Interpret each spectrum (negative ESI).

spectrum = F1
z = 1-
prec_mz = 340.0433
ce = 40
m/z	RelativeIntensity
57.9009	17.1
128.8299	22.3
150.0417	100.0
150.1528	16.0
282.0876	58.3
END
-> Tentative composition C10H12ClN5NaO5-. This ion alone may not settle the call. Much of the strong signal is not assigned to this ion. Retention time: 4.1 min.

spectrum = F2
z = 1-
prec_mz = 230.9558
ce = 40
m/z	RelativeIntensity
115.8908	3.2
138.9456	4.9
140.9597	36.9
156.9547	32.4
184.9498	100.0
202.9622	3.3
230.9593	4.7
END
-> Reads as inorganic or metal-containing ion. Confidence 0.80. Retention time: 4.1 min.

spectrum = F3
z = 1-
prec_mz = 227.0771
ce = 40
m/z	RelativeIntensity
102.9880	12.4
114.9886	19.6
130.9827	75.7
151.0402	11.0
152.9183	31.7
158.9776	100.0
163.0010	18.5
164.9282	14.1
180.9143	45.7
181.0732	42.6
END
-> Reads as metal adduct ion. Confidence 0.51. The spectrum may be mixed. Retention time: 4.1 min.

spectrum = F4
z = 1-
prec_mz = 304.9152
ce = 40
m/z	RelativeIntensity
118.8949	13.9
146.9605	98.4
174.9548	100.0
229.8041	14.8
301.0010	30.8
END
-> Reads as inorganic or metal-containing ion. Confidence 0.65. Retention time: 4.1 min.

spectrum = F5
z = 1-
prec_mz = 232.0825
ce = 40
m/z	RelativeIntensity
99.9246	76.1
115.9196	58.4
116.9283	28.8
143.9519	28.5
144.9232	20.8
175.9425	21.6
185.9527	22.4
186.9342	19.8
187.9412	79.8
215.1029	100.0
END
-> Reads as inorganic or metal-containing ion. Confidence 0.80. The spectrum may be mixed. Retention time: 4.1 min.

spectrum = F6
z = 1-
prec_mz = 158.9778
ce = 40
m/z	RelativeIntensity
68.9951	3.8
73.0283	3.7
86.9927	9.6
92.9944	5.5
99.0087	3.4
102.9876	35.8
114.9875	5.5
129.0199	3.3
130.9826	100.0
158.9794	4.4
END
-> Likely magnesium adduct ion: MgC3H3O6-. Confidence 0.86. Retention time: 4.1 min.

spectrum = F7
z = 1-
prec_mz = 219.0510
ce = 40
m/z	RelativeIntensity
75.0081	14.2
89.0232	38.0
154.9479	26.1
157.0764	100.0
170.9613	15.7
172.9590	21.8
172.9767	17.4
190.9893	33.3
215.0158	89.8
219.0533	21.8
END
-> Tentative composition C8H11O7-. This ion alone may not settle the call. Much of the strong signal is not assigned to this ion. The spectrum may be mixed. Retention time: 4.1 min.

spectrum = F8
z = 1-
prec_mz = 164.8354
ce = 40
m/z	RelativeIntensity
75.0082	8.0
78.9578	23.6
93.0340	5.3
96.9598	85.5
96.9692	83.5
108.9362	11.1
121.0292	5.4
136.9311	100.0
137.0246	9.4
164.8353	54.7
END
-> Reads as inorganic or metal-containing ion. Confidence 0.80. The spectrum may be mixed. Retention time: 4.1 min.

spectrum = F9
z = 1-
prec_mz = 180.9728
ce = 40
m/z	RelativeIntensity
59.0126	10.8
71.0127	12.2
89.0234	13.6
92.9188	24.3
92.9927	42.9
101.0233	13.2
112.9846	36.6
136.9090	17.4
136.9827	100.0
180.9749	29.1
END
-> Reads as inorganic or metal-containing ion. Confidence 0.80. Retention time: 4.1 min.

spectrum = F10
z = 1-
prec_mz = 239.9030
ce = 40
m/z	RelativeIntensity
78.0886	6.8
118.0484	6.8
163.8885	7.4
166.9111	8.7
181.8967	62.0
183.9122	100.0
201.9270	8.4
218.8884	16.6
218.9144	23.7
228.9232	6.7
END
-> Reads as inorganic or metal-containing ion. Confidence 0.80. Retention time: 4.1 min.

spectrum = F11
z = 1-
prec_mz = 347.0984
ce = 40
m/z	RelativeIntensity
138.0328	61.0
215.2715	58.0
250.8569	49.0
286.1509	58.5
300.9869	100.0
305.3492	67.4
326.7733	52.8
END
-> Tentative composition C14H19O10-. This ion alone may not settle the call. Much of the strong signal is not assigned to this ion. Retention time: 4.1 min.

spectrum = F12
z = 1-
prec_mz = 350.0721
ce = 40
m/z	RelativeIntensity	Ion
107.0355	3.1
108.0196	4.7	C4H2N3O-
130.0871	4.5
133.0146	21.3
144.0450	3.4
150.0413	100.0	C5H4N5O-
215.9296	31.0
282.0849	85.5
300.9985	9.8
350.0740	6.5
END
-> C11H13N5NaO7-; most likely C10H13N5O5 as [M-H+HCOONa]-. No structure assigned. This ion alone may not settle the call. Confidence 0.86. Retention time: 4.1 min.

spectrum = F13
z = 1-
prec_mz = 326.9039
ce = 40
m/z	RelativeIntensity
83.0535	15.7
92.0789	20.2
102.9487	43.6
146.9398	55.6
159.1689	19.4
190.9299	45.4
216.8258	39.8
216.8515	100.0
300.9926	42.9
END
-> Reads as inorganic or metal-containing ion. Confidence 0.65. Retention time: 4.1 min.

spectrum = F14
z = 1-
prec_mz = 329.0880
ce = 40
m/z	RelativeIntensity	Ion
113.8837	13.3
122.0365	100.0	C7H6O2-•
123.0299	12.7	C3H7O5-
123.0450	18.7	C7H7O2-
145.9457	13.5
167.0363	17.7
198.9382	26.0
267.1645	13.9
300.9928	18.3
314.1075	16.8
END
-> Tentative composition C14H17O9-. This scan alone may not settle the call. Confidence 0.75. Retention time: 4.1 min.
Structure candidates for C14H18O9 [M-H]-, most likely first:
O=C(O)Cc1ccc(O)cc1OC1OC(CO)C(O)C(O)C1O, p=0.06
Phenylacetic acid + 2O, O-Hex, O=C(O)Cc1cc(O)ccc1OC1OC(CO)C(O)C(O)C1O, p=0.04
COc1cc(OC2OC(CO)C(O)C(O)C2O)ccc1C(=O)O, p=0.03
other, p=0.87

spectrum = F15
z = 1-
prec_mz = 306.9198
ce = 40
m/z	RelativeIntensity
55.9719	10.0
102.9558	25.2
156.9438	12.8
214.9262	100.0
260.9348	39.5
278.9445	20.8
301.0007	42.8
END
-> Reads as inorganic or metal-containing ion. Confidence 0.80. The spectrum may be mixed. Retention time: 4.2 min.

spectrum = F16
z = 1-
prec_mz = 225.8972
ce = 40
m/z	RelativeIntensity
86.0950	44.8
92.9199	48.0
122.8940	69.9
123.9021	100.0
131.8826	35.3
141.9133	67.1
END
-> Reads as inorganic or metal-containing ion. Confidence 0.80. Retention time: 4.2 min.

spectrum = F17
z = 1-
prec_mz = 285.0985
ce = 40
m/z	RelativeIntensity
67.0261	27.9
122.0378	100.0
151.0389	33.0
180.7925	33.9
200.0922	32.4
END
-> Tentative composition C13H17O7-. The spectrum may be mixed. Retention time: 4.2 min.

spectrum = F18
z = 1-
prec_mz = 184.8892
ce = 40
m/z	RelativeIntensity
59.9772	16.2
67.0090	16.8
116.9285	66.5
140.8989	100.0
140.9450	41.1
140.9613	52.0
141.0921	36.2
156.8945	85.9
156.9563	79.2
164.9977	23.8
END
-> Reads as inorganic or metal-containing ion. Confidence 0.80. The spectrum may be mixed. Retention time: 4.2 min.

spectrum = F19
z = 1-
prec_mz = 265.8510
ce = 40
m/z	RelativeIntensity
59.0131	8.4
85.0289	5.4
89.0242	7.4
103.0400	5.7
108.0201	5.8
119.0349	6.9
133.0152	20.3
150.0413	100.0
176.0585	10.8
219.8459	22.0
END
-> No confident formula. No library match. The spectrum may be mixed. Retention time: 4.2 min.

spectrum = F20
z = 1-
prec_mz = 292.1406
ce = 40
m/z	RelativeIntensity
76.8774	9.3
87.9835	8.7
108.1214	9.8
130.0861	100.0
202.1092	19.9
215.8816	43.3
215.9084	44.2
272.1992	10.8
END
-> Composition C12H22NO7-; not identified further. This scan alone may not settle the call. Retention time: 4.2 min.

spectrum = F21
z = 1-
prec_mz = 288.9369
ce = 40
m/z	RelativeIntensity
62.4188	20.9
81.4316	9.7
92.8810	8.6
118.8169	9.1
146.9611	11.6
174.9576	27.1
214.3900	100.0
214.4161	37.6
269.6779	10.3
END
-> Reads as inorganic or metal-containing ion. This scan alone may not settle the call. Confidence 0.78. Retention time: 4.2 min.

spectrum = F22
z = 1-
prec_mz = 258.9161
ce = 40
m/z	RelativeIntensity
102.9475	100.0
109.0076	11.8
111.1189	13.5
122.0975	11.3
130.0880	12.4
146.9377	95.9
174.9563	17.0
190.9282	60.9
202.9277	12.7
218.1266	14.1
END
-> Reads as inorganic or metal-containing ion. Confidence 0.80. Retention time: 4.2 min.

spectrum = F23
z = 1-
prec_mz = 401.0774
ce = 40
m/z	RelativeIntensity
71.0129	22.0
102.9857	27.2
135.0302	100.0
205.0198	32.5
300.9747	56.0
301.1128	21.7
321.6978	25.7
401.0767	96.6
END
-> Formula candidates: C14H17N4O8S-, score 0.63. If right, neutral C14H18N4O8S, [M-H]-. If C14H17N4O8S-: fragments: 301.1128 C11H17N4O6-, 300.9747 C9H5N2O8S-, 205.0198 C4H5N4O6-, 135.0302 C5H3N4O-, 102.9857 C3H3O2S-, 71.0129 C3H3O2-. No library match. Retention time: 4.3 min.

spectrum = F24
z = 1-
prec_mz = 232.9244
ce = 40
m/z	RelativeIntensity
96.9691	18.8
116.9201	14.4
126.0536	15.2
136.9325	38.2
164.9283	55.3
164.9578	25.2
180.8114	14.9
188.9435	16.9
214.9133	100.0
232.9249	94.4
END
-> Reads as inorganic or metal-containing ion. Confidence 0.65. The spectrum may be mixed. Retention time: 4.3 min.

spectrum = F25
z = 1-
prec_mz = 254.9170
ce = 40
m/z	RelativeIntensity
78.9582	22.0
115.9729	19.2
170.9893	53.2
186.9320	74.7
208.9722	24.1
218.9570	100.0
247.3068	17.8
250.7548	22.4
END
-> Reads as inorganic or metal-containing ion. Confidence 0.65. The spectrum may be mixed. Retention time: 4.3 min.

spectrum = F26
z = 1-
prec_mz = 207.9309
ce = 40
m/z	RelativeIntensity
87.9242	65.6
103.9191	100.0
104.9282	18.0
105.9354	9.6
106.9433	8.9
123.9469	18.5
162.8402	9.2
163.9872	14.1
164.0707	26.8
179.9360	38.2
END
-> Reads as inorganic or metal-containing ion. Confidence 0.80. Retention time: 4.3 min.

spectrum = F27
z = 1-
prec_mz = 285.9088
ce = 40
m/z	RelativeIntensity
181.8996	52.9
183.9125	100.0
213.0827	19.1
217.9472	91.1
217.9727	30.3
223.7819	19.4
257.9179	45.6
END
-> Reads as inorganic or metal-containing ion. Confidence 0.80. Retention time: 4.3 min.

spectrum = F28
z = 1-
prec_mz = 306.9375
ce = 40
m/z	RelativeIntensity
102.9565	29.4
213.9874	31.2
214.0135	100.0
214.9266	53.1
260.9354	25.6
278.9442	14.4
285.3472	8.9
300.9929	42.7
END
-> Reads as inorganic or metal-containing ion. This scan alone may not settle the call. Confidence 0.78. The spectrum may be mixed. Retention time: 4.3 min.

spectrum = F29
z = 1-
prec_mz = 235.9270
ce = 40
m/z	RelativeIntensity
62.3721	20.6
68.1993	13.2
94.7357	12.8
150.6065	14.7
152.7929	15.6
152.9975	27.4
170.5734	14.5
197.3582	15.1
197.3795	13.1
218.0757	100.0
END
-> Reads as inorganic or metal-containing ion. This scan alone may not settle the call. Confidence 0.76. Retention time: 4.3 min.

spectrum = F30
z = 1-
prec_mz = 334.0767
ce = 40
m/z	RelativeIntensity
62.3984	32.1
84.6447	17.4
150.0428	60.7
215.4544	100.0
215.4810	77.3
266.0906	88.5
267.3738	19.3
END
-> Tentative composition C11H13N5NaO6-. This ion alone may not settle the call. Much of the strong signal is not assigned to this ion. Retention time: 4.3 min.

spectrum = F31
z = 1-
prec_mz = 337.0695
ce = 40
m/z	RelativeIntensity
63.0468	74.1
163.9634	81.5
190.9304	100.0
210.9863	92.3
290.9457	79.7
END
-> Reads as inorganic or metal-containing ion. Confidence 0.65. Retention time: 4.3 min.

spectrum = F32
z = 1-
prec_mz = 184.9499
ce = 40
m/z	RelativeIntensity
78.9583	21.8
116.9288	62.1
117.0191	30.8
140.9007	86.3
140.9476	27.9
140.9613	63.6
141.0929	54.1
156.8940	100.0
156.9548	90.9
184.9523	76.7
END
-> Reads as inorganic or metal-containing ion. Confidence 0.80. The spectrum may be mixed. Retention time: 4.3 min.

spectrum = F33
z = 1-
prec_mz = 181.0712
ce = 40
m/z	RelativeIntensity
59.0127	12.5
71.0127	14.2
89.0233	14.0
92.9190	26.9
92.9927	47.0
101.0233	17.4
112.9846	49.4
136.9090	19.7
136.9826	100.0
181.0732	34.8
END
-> No confident formula. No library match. The spectrum may be mixed. Retention time: 4.3 min.

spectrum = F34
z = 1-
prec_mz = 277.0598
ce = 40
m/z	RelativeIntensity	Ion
65.0753	9.6
70.9462	10.4
215.9693	13.0
217.0381	100.0	C8H10ClN2O3- (loss of C2H4O2)
END
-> Tentative composition C10H14ClN2O5-. Confidence 0.64. Retention time: 4.3 min.

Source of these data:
Source: Triticum aestivum
Mass spectrometer: Thermo Q Exactive HF-X Orbitrap
Extract: 80% methanol
Strain: Zhoumai 22
Method: negative polarity, C18
Material: grain
Run details: cultivar: ZM22; sample source: wheat grains
Project: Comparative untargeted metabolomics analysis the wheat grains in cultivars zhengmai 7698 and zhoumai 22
